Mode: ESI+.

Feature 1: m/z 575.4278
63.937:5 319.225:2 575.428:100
The ion is C33H60NaO6+. This ion alone may not settle the call.

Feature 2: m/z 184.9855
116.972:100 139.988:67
Reads as inorganic or metal-containing ion. A better scan would help confirm this.

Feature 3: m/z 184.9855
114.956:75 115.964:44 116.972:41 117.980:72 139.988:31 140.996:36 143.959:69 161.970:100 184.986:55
Reads as inorganic or metal-containing ion. A better scan would help confirm this.

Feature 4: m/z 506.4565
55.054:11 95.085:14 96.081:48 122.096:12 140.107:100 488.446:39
Likely the lipid Cer 32:3;O2 (C32H59NO3, [M+H]+).
Assigned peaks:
- 55.054 C4H7+
- 95.085 C7H11+
- 96.081 C6H10N+
- 122.096 C8H12N+
- 140.107 C8H14NO+
- 488.446 C32H58NO2+

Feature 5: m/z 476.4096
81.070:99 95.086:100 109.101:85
The ion is C30H54NO3+.
Assigned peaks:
- 81.070 C6H9+
- 95.086 C7H11+
- 109.101 C8H13+

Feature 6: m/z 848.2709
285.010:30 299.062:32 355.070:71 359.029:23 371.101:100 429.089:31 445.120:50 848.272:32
Reads as siloxane background ion.

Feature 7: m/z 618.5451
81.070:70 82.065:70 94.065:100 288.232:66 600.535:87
The ion is C39H72NO4+. A better scan would help confirm this.
Assigned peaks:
- 81.070 C6H9+
- 82.065 C5H8N+
- 94.065 C6H8N+
- 288.232 C19H30NO+
- 600.535 C39H70NO3+

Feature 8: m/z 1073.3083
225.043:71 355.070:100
Reads as siloxane background ion.

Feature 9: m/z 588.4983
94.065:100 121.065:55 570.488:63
Likely formula C37H65NO4 ([M+H]+, ion C37H66NO4+).
Candidates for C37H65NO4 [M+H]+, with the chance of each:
- COC(=O)CCCCCCCCCCCCCCCCCCCCCCCCCCC(=O)NCCc1ccc(O)cc1 (in silico) (10%)
- something else (90%)
Assigned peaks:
- 94.065 C6H8N+
- 121.065 C8H9O+
- 570.488 C37H64NO3+

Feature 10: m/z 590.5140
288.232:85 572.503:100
The ion is C37H68NO4+. A better scan would help confirm this.
Assigned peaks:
- 288.232 C19H30NO+
- 572.503 C37H66NO3+

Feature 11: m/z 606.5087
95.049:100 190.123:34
Tentative composition C37H68NO5+. This ion alone may not settle the call.
Assigned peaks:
- 95.049 C6H7O+
- 190.123 C12H16NO+

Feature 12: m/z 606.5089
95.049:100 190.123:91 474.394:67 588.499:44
Tentative composition C37H68NO5+. This ion alone may not settle the call.
Assigned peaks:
- 95.049 C6H7O+
- 190.123 C12H16NO+
- 474.394 C30H52NO3+
- 588.499 C37H66NO4+

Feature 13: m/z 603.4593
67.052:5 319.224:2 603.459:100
Tentative composition C35H64NaO6+.
Assigned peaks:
- 319.224 C18H32NaO3+
- 603.459 C35H64NaO6+ (precursor)

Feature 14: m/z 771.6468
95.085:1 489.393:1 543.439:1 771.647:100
Tentative composition C47H88NaO6+.
Assigned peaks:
- 95.085 C7H11+
- 543.439 C33H60NaO4+
- 771.647 C47H88NaO6+ (precursor)

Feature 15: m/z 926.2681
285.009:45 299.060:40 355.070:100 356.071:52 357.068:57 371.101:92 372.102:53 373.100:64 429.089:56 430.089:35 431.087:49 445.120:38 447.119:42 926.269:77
Reads as siloxane background ion.

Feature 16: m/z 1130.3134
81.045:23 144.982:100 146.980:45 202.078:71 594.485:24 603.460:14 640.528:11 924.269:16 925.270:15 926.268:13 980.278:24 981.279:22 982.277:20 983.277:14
Reads as siloxane background ion. A better scan would help confirm this.

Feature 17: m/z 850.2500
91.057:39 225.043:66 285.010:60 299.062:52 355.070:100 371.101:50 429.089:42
Reads as siloxane background ion.

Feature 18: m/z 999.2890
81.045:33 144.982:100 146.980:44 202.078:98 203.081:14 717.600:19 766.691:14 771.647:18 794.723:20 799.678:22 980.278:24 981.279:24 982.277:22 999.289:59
Reads as siloxane background ion. A better scan would help confirm this.

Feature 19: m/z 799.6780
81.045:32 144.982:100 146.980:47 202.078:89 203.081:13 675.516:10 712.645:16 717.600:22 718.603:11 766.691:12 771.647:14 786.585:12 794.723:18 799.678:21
Neutral losses: C2H4 to 771.647. Small ions: 81.045 C4H5N2+. No formula scored well. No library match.

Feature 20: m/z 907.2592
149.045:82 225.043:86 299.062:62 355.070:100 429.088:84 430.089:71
Reads as siloxane background ion.

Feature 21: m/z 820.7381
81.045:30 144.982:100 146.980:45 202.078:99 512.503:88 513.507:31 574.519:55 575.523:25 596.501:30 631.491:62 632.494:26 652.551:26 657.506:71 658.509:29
Small ions: 81.045 C4H5N2+. No formula scored well. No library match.

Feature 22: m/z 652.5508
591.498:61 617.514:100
Tentative composition C39H74NO6+. A better scan would help confirm this.
Assigned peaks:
- 591.498 C37H67O5+
- 617.514 C39H69O5+

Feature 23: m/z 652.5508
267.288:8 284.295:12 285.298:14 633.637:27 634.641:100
Reads as inorganic or metal-containing ion.

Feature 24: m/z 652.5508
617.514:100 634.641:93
Tentative composition C39H74NO6+.
Assigned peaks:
- 617.514 C39H69O5+

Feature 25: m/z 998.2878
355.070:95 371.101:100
Reads as siloxane background ion. A better scan would help confirm this.

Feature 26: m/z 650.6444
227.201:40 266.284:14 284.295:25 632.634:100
A weak lead: Cer 42:1;O2, C42H83NO3, [M+H]+.
Assigned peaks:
- 227.201 C14H27O2+
- 266.284 C18H36N+
- 284.295 C18H38NO+
- 632.634 C42H82NO2+

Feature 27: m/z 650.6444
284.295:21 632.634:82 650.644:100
A weak lead: Cer 42:1;O2, C42H83NO3, [M+H]+.
Assigned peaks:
- 284.295 C18H38NO+
- 632.634 C42H82NO2+
- 650.644 C42H84NO3+ (precursor)

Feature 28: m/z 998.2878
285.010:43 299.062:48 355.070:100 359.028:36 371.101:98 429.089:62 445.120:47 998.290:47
Reads as siloxane background ion.

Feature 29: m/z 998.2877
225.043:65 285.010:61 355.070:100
Reads as siloxane background ion. A better scan would help confirm this.
